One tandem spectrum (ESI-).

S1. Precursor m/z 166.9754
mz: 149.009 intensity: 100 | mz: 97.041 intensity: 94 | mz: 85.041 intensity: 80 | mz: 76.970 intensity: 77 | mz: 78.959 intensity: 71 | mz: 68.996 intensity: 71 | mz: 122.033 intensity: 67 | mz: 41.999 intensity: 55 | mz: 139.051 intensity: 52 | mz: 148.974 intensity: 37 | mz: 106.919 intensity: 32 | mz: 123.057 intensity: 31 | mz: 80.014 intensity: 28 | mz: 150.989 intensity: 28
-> Not annotated. tR 587 s. Energy setting: 30.

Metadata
Mass spectrometer: Thermo Orbitrap Exploris 120
Sample: run type: pooled QC; material: Tumor cells; chromatography: HILIC; ACQUITY UPLC BEH Amide (150 x 2.1 mm, 1.7 μm)
Data set: Comparative Untargeted Metabolomics of TIGAR-Knockout and Control HT29 CL.16E Cells
